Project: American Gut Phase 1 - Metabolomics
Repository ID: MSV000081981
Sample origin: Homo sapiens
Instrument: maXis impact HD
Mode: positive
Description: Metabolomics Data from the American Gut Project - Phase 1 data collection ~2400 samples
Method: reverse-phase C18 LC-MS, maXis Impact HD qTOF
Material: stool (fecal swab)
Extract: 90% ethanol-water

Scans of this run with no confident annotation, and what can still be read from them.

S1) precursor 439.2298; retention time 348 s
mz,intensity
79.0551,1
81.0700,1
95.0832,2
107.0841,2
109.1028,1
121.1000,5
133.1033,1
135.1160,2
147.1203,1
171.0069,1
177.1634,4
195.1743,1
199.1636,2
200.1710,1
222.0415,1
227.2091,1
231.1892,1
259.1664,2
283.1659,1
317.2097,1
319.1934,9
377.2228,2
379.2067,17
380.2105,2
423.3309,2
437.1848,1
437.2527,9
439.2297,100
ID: Best ion formula, uncertain: C21H36NaO8+. This scan alone may not settle the call.
Assigned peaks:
- m/z 81.0700 C6H9+
- m/z 121.1000 C9H13+
- m/z 135.1160 C10H15+
- m/z 177.1634 C13H21+
- m/z 195.1743 C13H23O+
- m/z 259.1664 C15H24NaO2+
- m/z 379.2067 C19H32NaO6+
- m/z 439.2297 C21H36NaO8+ (precursor)

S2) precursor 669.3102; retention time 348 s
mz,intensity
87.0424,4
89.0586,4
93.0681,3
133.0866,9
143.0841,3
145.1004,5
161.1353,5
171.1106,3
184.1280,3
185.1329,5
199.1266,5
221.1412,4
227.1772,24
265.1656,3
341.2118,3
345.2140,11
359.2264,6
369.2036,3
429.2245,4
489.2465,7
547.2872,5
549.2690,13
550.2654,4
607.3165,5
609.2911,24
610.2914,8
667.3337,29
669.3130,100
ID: Losses from the precursor: C6H12O6 to 489.2465. Small ions: 145.1004 C11H13+, 133.0866 C6H13O3+, 89.0586 C4H9O2+. Often a marker: 133.0866 (polyethylene glycol unit); isomers are possible.

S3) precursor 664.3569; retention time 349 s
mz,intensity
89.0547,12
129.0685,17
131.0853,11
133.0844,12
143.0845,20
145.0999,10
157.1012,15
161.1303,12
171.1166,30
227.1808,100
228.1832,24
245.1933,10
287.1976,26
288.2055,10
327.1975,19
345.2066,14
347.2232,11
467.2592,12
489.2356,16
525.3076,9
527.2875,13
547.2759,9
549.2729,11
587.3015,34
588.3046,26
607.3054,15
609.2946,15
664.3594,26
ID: Best ion formula, uncertain: C31H54NO14+. This ion alone may not settle the call.

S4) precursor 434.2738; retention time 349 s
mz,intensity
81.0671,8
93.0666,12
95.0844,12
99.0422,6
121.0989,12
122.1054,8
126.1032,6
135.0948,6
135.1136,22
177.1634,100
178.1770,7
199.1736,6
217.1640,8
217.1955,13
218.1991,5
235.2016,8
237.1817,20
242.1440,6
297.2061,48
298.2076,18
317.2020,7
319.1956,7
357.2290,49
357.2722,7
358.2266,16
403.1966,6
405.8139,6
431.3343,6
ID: Likely formula C21H36O8 ([M+NH4]+, ion C21H40NO8+). This scan alone may not settle the call.
Assigned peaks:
- m/z 95.0844 C7H11+
- m/z 177.1634 C13H21+
- m/z 217.1955 C16H25+
- m/z 297.2061 C17H29O4+

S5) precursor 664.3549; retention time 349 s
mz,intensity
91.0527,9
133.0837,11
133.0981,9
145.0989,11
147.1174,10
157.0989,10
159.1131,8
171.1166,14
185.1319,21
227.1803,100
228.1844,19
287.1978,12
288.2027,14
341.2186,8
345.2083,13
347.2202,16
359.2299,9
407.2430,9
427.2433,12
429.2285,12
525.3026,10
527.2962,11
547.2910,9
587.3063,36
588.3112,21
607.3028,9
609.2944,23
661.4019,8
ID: Best ion formula, uncertain: C31H54NO14+. This ion alone may not settle the call.
Assigned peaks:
- m/z 147.1174 C11H15+
- m/z 171.1166 C13H15+
- m/z 185.1319 C14H17+
- m/z 227.1803 C17H23+
- m/z 345.2083 C24H27NO+•
- m/z 347.2202 C21H31O4+
- m/z 407.2430 C23H35O6+
- m/z 525.3026 C28H45O9+
- m/z 547.2910 C30H43O9+
- m/z 587.3063 C29H47O12+
- m/z 588.3112 C29H48O12+•
- m/z 609.2944 C27H47NO14+•

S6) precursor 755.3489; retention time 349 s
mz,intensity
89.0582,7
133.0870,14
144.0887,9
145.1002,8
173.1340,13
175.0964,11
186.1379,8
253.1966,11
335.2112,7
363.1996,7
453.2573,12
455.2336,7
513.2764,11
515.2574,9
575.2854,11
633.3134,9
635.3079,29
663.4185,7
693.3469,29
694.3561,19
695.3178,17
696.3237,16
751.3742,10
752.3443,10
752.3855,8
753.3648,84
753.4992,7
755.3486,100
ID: Losses from the precursor: C6H12O6 to 575.2854. Small ions: 145.1002 C11H13+.

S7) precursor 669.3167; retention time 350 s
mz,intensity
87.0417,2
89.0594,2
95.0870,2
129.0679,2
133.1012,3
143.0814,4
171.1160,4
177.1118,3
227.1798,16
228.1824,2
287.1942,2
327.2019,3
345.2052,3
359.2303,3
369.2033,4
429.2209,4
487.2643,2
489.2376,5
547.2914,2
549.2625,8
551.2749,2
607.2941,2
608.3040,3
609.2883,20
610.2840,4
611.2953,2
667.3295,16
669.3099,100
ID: Small ions: 171.1160 C13H15+, 133.1012 C10H13+, 89.0594 C4H9O2+.

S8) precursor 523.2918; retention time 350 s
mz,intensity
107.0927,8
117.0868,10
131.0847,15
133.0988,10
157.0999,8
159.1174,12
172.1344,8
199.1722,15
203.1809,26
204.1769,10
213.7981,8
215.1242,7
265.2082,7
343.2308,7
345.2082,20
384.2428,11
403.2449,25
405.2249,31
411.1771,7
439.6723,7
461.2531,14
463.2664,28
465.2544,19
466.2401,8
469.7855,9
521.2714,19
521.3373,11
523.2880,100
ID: Best ion formula, uncertain: C28H43O9+. This scan alone may not settle the call.

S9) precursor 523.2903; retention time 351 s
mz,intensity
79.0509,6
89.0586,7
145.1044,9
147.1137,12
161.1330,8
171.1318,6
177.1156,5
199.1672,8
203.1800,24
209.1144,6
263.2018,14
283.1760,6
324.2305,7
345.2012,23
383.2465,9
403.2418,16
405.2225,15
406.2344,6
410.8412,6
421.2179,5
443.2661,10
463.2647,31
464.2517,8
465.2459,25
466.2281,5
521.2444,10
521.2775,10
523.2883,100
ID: Best ion formula, uncertain: C26H44NaO9+. This scan alone may not settle the call.
Assigned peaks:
- m/z 89.0586 C4H9O2+
- m/z 161.1330 C12H17+
- m/z 203.1800 C15H23+
- m/z 209.1144 C10H18NaO3+
- m/z 283.1760 C12H27O7+
- m/z 324.2305 C19H32O4+•
- m/z 345.2012 C19H30NaO4+
- m/z 405.2225 C21H34NaO6+
- m/z 406.2344 C23H34O6+•
- m/z 421.2179 C21H34NaO7+
- m/z 463.2647 C24H40NaO7+
- m/z 523.2883 C26H44NaO9+ (precursor)

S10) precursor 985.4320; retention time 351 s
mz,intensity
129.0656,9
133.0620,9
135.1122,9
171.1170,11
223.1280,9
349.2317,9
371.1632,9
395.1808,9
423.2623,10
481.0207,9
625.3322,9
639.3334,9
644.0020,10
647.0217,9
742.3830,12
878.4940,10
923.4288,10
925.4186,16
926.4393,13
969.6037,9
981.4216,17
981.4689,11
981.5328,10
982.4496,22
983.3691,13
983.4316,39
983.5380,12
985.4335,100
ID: Small ions: 171.1170 C13H15+, 135.1122 C5H15N2O2+, 129.0656 C5H9N2O2+.

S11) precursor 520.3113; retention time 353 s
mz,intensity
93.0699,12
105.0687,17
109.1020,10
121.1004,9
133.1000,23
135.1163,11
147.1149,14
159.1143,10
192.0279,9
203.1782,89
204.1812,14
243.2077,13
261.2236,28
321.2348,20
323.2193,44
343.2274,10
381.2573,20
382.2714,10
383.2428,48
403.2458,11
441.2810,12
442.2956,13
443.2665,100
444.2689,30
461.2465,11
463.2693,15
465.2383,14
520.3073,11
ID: The ion is C25H46NO10+. This scan alone may not settle the call.

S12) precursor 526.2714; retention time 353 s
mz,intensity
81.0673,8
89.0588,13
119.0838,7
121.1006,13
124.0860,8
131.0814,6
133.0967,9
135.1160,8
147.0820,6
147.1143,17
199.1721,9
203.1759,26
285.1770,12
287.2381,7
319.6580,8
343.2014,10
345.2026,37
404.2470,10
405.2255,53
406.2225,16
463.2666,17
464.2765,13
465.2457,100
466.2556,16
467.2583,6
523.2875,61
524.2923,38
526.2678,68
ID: Small ions: 135.1160 C10H15+, 133.0967 C5H13N2O2+, 124.0860 C6H10N3+, 121.1006 C9H13+, 89.0588 C4H9O2+.

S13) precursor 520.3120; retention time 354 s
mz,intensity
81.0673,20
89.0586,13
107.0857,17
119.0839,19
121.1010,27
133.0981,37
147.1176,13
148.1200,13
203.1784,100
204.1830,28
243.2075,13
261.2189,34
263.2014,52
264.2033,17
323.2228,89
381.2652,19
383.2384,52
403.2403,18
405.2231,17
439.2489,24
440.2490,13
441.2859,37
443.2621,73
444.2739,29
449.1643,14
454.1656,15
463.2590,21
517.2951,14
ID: The ion is C25H46NO10+. This scan alone may not settle the call.

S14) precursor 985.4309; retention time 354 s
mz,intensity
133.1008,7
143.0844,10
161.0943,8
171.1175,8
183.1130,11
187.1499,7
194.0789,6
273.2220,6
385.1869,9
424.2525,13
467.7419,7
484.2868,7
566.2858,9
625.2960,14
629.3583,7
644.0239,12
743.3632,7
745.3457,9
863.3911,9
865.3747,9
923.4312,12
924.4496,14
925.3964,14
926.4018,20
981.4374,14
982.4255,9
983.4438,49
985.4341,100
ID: Small ions: 171.1175 C13H15+, 133.1008 C10H13+.

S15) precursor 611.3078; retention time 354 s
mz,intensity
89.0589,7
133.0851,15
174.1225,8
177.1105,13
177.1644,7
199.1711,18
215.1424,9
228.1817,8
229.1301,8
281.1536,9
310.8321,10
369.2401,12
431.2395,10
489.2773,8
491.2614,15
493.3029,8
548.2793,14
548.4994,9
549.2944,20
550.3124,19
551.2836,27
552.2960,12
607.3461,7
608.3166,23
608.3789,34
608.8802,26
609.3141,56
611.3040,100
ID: Best ion formula, uncertain: C29H48NaO12+. This scan alone may not settle the call.

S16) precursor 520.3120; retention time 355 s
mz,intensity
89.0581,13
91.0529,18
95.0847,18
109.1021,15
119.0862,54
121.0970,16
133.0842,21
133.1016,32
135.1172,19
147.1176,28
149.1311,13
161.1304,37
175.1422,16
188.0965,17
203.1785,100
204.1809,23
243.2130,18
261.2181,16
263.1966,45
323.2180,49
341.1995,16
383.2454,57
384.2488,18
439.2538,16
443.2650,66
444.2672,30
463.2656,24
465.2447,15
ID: The ion is C25H46NO10+.

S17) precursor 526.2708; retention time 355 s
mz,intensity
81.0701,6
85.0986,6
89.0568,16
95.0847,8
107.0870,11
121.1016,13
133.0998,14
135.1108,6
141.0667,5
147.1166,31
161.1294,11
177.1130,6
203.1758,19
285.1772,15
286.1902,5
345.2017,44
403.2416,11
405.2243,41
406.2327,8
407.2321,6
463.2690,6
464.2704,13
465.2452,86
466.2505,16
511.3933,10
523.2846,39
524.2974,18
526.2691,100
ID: Small ions: 147.1166 C11H15+, 121.1016 C9H13+, 95.0847 C7H11+, 81.0701 C6H9+.

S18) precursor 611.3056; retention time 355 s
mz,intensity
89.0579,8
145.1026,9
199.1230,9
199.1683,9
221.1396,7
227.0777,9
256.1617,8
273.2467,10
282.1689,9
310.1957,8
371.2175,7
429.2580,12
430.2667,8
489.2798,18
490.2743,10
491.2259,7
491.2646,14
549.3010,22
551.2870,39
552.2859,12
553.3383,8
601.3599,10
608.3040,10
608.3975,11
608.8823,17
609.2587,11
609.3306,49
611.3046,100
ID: Best ion formula, uncertain: C29H48NaO12+. This scan alone may not settle the call.

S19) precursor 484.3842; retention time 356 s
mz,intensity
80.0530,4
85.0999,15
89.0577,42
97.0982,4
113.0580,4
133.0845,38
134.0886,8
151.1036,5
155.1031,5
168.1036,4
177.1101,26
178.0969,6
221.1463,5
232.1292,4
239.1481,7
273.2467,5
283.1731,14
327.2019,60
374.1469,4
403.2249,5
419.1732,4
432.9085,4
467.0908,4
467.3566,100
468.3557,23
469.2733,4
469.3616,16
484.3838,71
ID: Best ion formula, uncertain: C24H54NO8+. This scan alone may not settle the call.
Assigned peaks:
- m/z 239.1481 C10H23O6+
- m/z 283.1731 C12H27O7+
- m/z 327.2019 C14H31O8+
- m/z 467.3566 C24H51O8+
- m/z 484.3838 C24H54NO8+ (precursor)
Chance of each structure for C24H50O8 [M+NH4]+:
- CCCCCCCCCCOCCOCCOCCOCCOCCOCCOCCO: 0.30
- CCCCCCC(CCC)OCCOCCOCCOCCOCCOCCOCCO: 0.03
- other: 0.67
